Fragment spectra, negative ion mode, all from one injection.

{"spectrum": "F1", "parentMz": 423.0725, "collisionEnergy": 27.5, "peakList": [[59.0137, 0.022], [96.9602, 0.184], [109.0295, 0.040, "C6H5O2-"], [123.0453, 0.030], [137.0244, 0.026], [171.0450, 0.028], [187.0397, 0.019], [199.0408, 0.038, "C12H7O3-"], [215.0352, 0.119, "C12H7O4-"], [227.0345, 0.020], [243.0300, 0.135, "C13H7O5-"], [258.0173, 0.066], [259.0249, 0.062, "C13H7O6-"], [270.9920, 0.024], [271.0249, 0.757], [272.0323, 0.205, "C14H8O6-•"], [273.0382, 0.024], [299.0191, 0.053], [301.0351, 0.035, "C15H9O7-"], [311.0203, 0.023], [343.2139, 0.023], [423.0720, 1.000, "precursor"]]}
Annotation: Tentatively O=c1oc2cc(O)c3c(c2c2cc(O)c(O)cc12)OC(c1ccc(O)c(O)c1)C(O)C3 or a related isomer (C22H16O9, [M-H]-). Confidence 0.50.
Chance of each structure for C22H16O9 [M-H]-: O=c1oc2cc(O)c3c(c2c2cc(O)c(O)cc12)OC(c1ccc(O)c(O)c1)C(O)C3: 0.39; none of these: 0.61

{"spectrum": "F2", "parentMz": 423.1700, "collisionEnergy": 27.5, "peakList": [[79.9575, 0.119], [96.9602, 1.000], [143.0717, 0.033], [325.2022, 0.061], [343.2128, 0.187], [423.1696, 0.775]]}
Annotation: Ranked ion formulas (unconfirmed): C18H31O9S- (score 0.58, explains 90%). If C18H31O9S-: main product ions: 343.2128 C18H31O6-, 325.2022 C18H29O5-, 96.9602 HO4S-. Losses from the precursor: SO3 to 343.2128.

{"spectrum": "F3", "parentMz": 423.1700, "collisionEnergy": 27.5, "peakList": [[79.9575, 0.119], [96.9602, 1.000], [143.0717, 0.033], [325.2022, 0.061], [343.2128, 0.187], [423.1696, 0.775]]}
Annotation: Ranked ion formulas (unconfirmed): C18H31O9S- (score 0.58, explains 90%). If C18H31O9S-: fragment formulas: 343.2128 C18H31O6-, 325.2022 C18H29O5-, 96.9602 HO4S-. Losses from the precursor: SO3 to 343.2128.

{"spectrum": "F4", "parentMz": 423.2239, "collisionEnergy": 27.5, "peakList": [[55.0188, 0.062, "C3H3O-"], [57.0345, 0.045, "C3H5O-"], [59.0138, 0.330, "C2H3O2-"], [71.0139, 0.558, "C3H3O2-"], [73.0295, 0.257, "C3H5O2-"], [83.0139, 0.133, "C4H3O2-"], [85.0296, 0.298, "C4H5O2-"], [86.0011, 0.026], [87.0088, 0.033], [89.0246, 0.090, "C3H5O3-"], [95.0139, 0.039], [97.0296, 0.025], [99.0089, 0.120, "C4H3O3-"], [101.0245, 0.597, "C4H5O3-"], [113.0246, 0.221, "C5H5O3-"], [125.0244, 0.032], [143.0349, 0.027], [159.0300, 0.056, "C6H7O5-"], [161.0457, 0.270, "C6H9O5-"], [291.1815, 1.000, "C14H27O6-"], [292.1850, 0.066], [423.2240, 0.395, "precursor"]]}
Annotation: Tentatively CCCCCCCCOC1OC(COC2OCC(O)C(O)C2O)C(O)C(O)C1O or a related isomer (C19H36O10, [M-H]-). Likely class: Fatty Acyls. Confidence 0.70.

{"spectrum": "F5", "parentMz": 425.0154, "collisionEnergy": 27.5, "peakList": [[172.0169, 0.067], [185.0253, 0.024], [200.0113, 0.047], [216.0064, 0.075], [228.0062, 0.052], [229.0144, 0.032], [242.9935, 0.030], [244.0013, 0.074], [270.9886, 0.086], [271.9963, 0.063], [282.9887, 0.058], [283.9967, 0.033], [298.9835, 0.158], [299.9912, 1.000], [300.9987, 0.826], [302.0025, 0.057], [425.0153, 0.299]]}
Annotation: Tentatively Eschweilenol a, O=c1oc2c(O)c(Oc3ccc(O)c(O)c3O)cc3c(=O)oc4c(O)c(O)cc1c4c23 or a related isomer (C20H10O11, [M-H]-). Likely class: Tannins. Confidence 0.51.
Chance of each structure for C20H10O11 [M-H]-: Eschweilenol a, O=c1oc2c(O)c(Oc3ccc(O)c(O)c3O)cc3c(=O)oc4c(O)c(O)cc1c4c23: 0.11; O=c1oc2c(Oc3ccc(O)c(O)c3O)c(O)cc3c(=O)oc4c(O)c(O)cc1c4c23 (in silico): 0.03; none of these: 0.86

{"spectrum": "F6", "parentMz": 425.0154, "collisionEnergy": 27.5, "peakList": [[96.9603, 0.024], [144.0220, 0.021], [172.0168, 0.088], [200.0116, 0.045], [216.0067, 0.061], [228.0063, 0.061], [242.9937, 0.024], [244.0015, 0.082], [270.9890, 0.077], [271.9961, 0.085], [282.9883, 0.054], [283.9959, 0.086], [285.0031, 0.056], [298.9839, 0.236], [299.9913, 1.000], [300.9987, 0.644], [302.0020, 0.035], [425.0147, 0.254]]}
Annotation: Tentatively Eschweilenol a, O=c1oc2c(O)c(Oc3ccc(O)c(O)c3O)cc3c(=O)oc4c(O)c(O)cc1c4c23 or a related isomer (C20H10O11, [M-H]-). Likely class: Tannins. Confidence 0.51.
Chance of each structure for C20H10O11 [M-H]-: Eschweilenol a, O=c1oc2c(O)c(Oc3ccc(O)c(O)c3O)cc3c(=O)oc4c(O)c(O)cc1c4c23: 0.11; O=c1oc2c(Oc3ccc(O)c(O)c3O)c(O)cc3c(=O)oc4c(O)c(O)cc1c4c23 (in silico): 0.03; none of these: 0.86

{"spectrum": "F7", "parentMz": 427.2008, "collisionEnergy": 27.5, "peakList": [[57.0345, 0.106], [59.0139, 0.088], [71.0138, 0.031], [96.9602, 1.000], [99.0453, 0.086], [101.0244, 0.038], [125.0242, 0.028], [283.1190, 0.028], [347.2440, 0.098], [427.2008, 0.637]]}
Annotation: Ranked ion formulas (unconfirmed): C18H35O9S- (score 0.20, explains 93%). By mass alone: 99.0453 C5H7O2-, 59.0139 C2H3O2-, 57.0345 C3H5O-.

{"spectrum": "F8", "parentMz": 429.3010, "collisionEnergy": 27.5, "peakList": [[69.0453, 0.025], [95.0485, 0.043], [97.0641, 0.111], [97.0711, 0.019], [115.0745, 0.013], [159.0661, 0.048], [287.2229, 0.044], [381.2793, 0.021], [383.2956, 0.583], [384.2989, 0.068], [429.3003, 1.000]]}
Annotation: Ranked ion formulas (unconfirmed): C27H41O4- (score 0.92, explains 45%). If C27H41O4-: main product ions: 383.2956 C26H39O2-, 287.2229 C16H31O4-, 159.0661 C7H11O4-. Losses from the precursor: CH2O2 to 383.2956.

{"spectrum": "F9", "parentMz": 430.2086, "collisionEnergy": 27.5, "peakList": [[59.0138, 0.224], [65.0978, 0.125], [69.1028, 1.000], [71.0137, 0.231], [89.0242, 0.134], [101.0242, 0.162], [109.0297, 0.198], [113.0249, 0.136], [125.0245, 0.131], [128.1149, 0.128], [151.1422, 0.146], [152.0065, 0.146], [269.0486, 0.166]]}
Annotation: By mass alone: 125.0245 C6H5O3-, 113.0249 C5H5O3-, 109.0297 C6H5O2-, 101.0242 C4H5O3-, 89.0242 C3H5O3-, 71.0137 C3H3O2-, 59.0138 C2H3O2-.

{"spectrum": "F10", "parentMz": 430.2085, "collisionEnergy": 27.5, "peakList": [[59.0138, 0.928, "C2H3O2-"], [71.0140, 1.000, "C3H3O2-"], [73.0296, 0.293, "C3H5O2-"], [85.0296, 0.421, "C4H5O2-"], [86.0324, 0.201], [89.0245, 0.391, "C3H5O3-"], [101.0246, 0.636, "C4H5O3-"], [104.0451, 0.170], [113.0248, 0.201, "C5H5O3-"], [123.0090, 0.222], [125.0247, 0.620, "C6H5O3-"], [139.0036, 0.231], [155.1970, 0.227], [159.0286, 0.196], [161.0459, 0.402, "C6H9O5-"], [169.0141, 0.839, "C7H5O5-"], [284.1219, 0.324], [344.2089, 0.182, "C17H30NO6- (C3H2O3 lost)"], [387.2021, 0.249, "C19H31O8- (HNCO lost)"], [392.0497, 0.236], [393.0420, 0.200], [394.0466, 0.228]]}
Annotation: Tentative composition C20H32NO9-. Confidence 0.73.

{"spectrum": "F11", "parentMz": 431.0985, "collisionEnergy": 27.5, "peakList": [[59.0139, 0.032], [68.9819, 0.031], [68.9862, 0.031], [179.0711, 0.024], [207.1028, 0.041], [241.0509, 0.793, "C14H9O4-"], [242.0543, 0.052], [269.0456, 0.999, "C15H9O5-"], [269.1401, 0.023], [270.0514, 0.156], [298.0484, 0.796, "C16H10O6-•"], [299.0553, 0.220], [431.0986, 1.000, "precursor"]]}
Annotation: Tentatively COc1cc(O)c2c(=O)c(OC3OCC(O)C(O)C3O)c(-c3ccc(O)cc3)oc2c1 or a related isomer (C21H20O10, [M-H]-). Likely class: Flavonoids. Confidence 0.52.

{"spectrum": "F12", "parentMz": 433.1513, "collisionEnergy": 27.5, "peakList": [[78.9589, 0.088], [111.0454, 0.293, "C6H7O2-"], [123.0818, 0.161, "C8H11O-"], [151.0766, 0.156, "C9H11O2-"], [152.0798, 0.113], [152.9960, 0.138], [165.0921, 0.119, "C10H13O2-"], [195.0663, 0.893, "C10H11O4-"], [196.0697, 0.460], [197.0711, 0.319], [209.0821, 0.458, "C11H13O4-"], [219.0662, 0.222, "C12H11O4-"], [223.0612, 0.653, "C11H11O5-"], [235.0612, 0.350, "C12H11O5-"], [247.0613, 0.257, "C13H11O5-"], [248.0688, 0.170, "C13H12O5-•"], [275.0927, 0.260, "C15H15O5-"], [344.0905, 0.119, "C18H16O7-•"], [371.1495, 0.226, "C21H23O6- (CH2O3 lost)"], [387.1452, 0.135, "C21H23O7- (CH2O2 lost)"], [415.1398, 1.000, "C22H23O8- (H2O lost)"], [416.1437, 0.150]]}
Annotation: Tentative composition C22H25O9-. Confidence 0.87.

{"spectrum": "F13", "parentMz": 434.1305, "collisionEnergy": 27.5, "peakList": [[61.9883, 1.000], [109.0297, 0.036], [153.0199, 0.027], [209.0820, 0.061, "C11H13O4-"], [300.9958, 0.023]]}
Annotation: Tentative composition C17H24NO12-. Confidence 0.63.

{"spectrum": "F14", "parentMz": 434.1306, "collisionEnergy": 27.5, "peakList": [[59.0138, 0.030], [61.9883, 1.000], [69.0278, 0.051], [165.0925, 0.065, "C10H13O2-"], [197.0466, 0.021], [209.0821, 0.326, "C11H13O4-"], [233.0818, 0.067, "C13H13O4-"], [251.0928, 0.026], [371.1349, 0.135]]}
Annotation: Tentative composition C17H24NO12-. Confidence 0.63.

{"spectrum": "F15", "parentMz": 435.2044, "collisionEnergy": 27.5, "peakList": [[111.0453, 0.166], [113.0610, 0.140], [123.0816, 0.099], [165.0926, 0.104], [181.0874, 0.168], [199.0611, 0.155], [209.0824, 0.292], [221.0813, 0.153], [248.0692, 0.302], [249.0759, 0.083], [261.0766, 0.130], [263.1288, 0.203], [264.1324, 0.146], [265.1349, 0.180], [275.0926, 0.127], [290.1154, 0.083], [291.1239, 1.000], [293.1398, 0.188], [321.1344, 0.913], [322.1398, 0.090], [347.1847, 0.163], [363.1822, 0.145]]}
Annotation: Ranked ion formulas (unconfirmed): C21H28FN4O5- (score 0.85, explains 97%). If right, neutral C21H29FN4O5, [M-H]-. If C21H28FN4O5-: fragments: 363.1822 C21H23N4O2-, 293.1398 C16H21O5-, 291.1239 C16H19O5-, 275.0926 C15H15O5-, 265.1349 C17H17N2O-, 263.1288 C15H19O4-, 261.0766 C14H13O5-, 248.0692 C8H11FN3O5-, 199.0611 C9H11O5-, 123.0816 C8H11O-, 113.0610 C6H9O2-, 111.0453 C6H7O2-.

{"spectrum": "F16", "parentMz": 437.1820, "collisionEnergy": 27.5, "peakList": [[123.0454, 0.067, "C7H7O2-"], [137.0245, 0.066, "C7H5O3-"], [151.0403, 0.178, "C8H7O3-"], [179.0351, 1.000, "C9H7O4-"], [180.0382, 0.043], [194.0585, 0.777, "C10H10O4-•"], [195.0620, 0.042], [209.0820, 0.817, "C11H13O4-"], [210.0855, 0.039]]}
Annotation: Likely formula C22H30O9 ([M-H]-, ion C22H29O9-). Likely class: Dibenzylbutane lignans. Confidence 0.89.

{"spectrum": "F17", "parentMz": 437.1819, "collisionEnergy": 27.5, "peakList": [[133.0296, 0.136, "C8H5O2-"], [134.0373, 0.044], [136.0174, 0.056], [137.0245, 0.211, "C7H5O3-"], [164.0118, 0.072], [165.0194, 1.000, "C8H5O4-"], [177.0196, 0.071, "C9H5O4-"], [178.0271, 0.049], [179.0350, 0.590, "C9H7O4-"], [180.0430, 0.608, "C9H8O4-•"], [181.0491, 0.068], [182.0581, 0.036], [194.0582, 0.133, "C10H10O4-•"], [195.0663, 0.782, "C10H11O4-"], [196.0736, 0.073], [210.0533, 0.143, "C10H10O5-•"], [211.0978, 0.080, "C11H15O4-"], [225.0770, 0.557, "C11H13O5-"], [359.1140, 0.245, "C19H19O7- (C3H10O2 lost)"], [374.1379, 0.146, "C20H22O7-•"], [389.1608, 0.845, "C21H25O7- (CH4O2 lost)"], [390.1638, 0.081]]}
Annotation: Tentatively COc1cc(C(O)C(CO)Oc2c(OC)cc(CCCO)cc2OC)cc(OC)c1O or a related isomer (C22H30O9, [M-H]-). Confidence 0.52.
Chance of each structure for C22H30O9 [M-H]-: COc1cc(C(O)C(CO)Oc2c(OC)cc(CCCO)cc2OC)cc(OC)c1O: 0.41; none of these: 0.59

{"spectrum": "F18", "parentMz": 437.1820, "collisionEnergy": 27.5, "peakList": [[79.9573, 0.040], [93.0347, 0.087, "C6H5O-"], [96.9602, 0.110], [109.0294, 0.065, "C6H5O2-"], [123.0453, 0.065, "C7H7O2-"], [125.0244, 0.044, "C6H5O3-"], [137.0245, 0.257, "C7H5O3-"], [151.0401, 0.199, "C8H7O3-"], [152.0438, 0.037], [153.0195, 0.111, "C7H5O4-"], [162.0325, 0.073], [165.0193, 0.227, "C8H5O4-"], [165.0561, 0.033], [177.0560, 0.086, "C10H9O3-"], [179.0351, 1.000, "C9H7O4-"], [180.0423, 0.164, "C9H8O4-•"], [194.0585, 0.858, "C10H10O4-•"], [195.0660, 0.206, "C10H11O4-"], [209.0820, 0.820, "C11H13O4-"], [210.0856, 0.052], [225.0766, 0.150, "C11H13O5-"], [227.0916, 0.074]]}
Annotation: Likely formula C22H30O9 ([M-H]-, ion C22H29O9-). Confidence 0.87.

{"spectrum": "F19", "parentMz": 437.1821, "collisionEnergy": 27.5, "peakList": [[96.9602, 0.171], [109.0297, 0.020], [123.0453, 0.062, "C7H7O2-"], [137.0247, 0.081, "C7H5O3-"], [151.0403, 0.162, "C8H7O3-"], [165.0193, 0.025], [179.0351, 1.000, "C9H7O4-"], [180.0389, 0.055], [194.0585, 0.816, "C10H10O4-•"], [195.0630, 0.050], [209.0821, 0.890, "C11H13O4-"], [210.0852, 0.053], [227.0931, 0.027], [343.0729, 0.036]]}
Annotation: Likely formula C22H30O9 ([M-H]-, ion C22H29O9-). Likely class: Dibenzylbutane lignans. Confidence 0.89.

{"spectrum": "F20", "parentMz": 437.1820, "collisionEnergy": 27.5, "peakList": [[123.0453, 0.053, "C7H7O2-"], [137.0246, 0.068, "C7H5O3-"], [151.0402, 0.157, "C8H7O3-"], [165.0193, 0.051, "C8H5O4-"], [165.0559, 0.021], [179.0351, 1.000, "C9H7O4-"], [180.0408, 0.068], [194.0585, 0.835, "C10H10O4-•"], [195.0654, 0.112], [209.0820, 0.836, "C11H13O4-"], [210.0848, 0.039], [227.0926, 0.026]]}
Annotation: Likely formula C22H30O9 ([M-H]-, ion C22H29O9-). Likely class: Dibenzylbutane lignans. Confidence 0.89.

{"spectrum": "F21", "parentMz": 439.1608, "collisionEnergy": 27.5, "peakList": [[59.0138, 0.123, "C2H3O2-"], [71.0138, 0.068, "C3H3O2-"], [89.0246, 0.086, "C3H5O3-"], [101.0243, 0.049, "C4H5O3-"], [109.0297, 0.029], [113.0244, 0.033], [122.0377, 0.072], [125.0245, 0.114, "C6H5O3-"], [137.0246, 0.066, "C7H5O3-"], [149.0246, 0.202, "C8H5O3-"], [150.0323, 0.567, "C8H6O3-•"], [151.0399, 0.044, "C8H7O3-"], [164.0480, 0.057], [165.0193, 0.252, "C8H5O4-"], [165.0558, 0.547, "C9H9O3-"], [169.0142, 0.031], [180.0429, 0.238, "C9H8O4-•"], [195.0663, 1.000, "C10H11O4-"], [196.0706, 0.049], [331.1186, 0.084, "C18H19O6-"], [351.1115, 0.062], [391.1400, 0.142, "C20H23O8- (CH4O2 lost)"]]}
Annotation: [M-H]- of C21H28O10; best candidate, uncertain: COc1cc(C(O)C(CO)Oc2c(OC)cc(C(O)C(O)CO)cc2OC)ccc1O. Confidence 0.63.
Chance of each structure for C21H28O10 [M-H]-: COc1cc(C(O)C(CO)Oc2c(OC)cc(C(O)C(O)CO)cc2OC)ccc1O: 0.63; none of these: 0.37

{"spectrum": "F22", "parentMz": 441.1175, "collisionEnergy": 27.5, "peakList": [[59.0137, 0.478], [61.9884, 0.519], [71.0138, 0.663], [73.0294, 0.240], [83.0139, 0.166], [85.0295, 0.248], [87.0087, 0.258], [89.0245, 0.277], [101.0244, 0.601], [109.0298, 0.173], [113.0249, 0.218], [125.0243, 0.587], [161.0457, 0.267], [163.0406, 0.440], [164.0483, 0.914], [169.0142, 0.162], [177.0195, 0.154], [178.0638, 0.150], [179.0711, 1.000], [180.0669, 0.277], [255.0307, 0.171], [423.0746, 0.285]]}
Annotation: By mass alone: 161.0457 C6H9O5-, 125.0243 C6H5O3-, 113.0249 C5H5O3-, 109.0298 C6H5O2-, 101.0244 C4H5O3-, 89.0245 C3H5O3-, 87.0087 C3H3O3-, 85.0295 C4H5O2-, 83.0139 C4H3O2-, 73.0294 C3H5O2-, 71.0138 C3H3O2-, 59.0137 C2H3O2-. Possible markers: 161.0457 (hexose fragment), 113.0249 (hexuronic acid or hexose fragment), 89.0245 (lactate).

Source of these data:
Organism listed for the study: Callistemon rigidus
Acquired on: Q Exactive
Data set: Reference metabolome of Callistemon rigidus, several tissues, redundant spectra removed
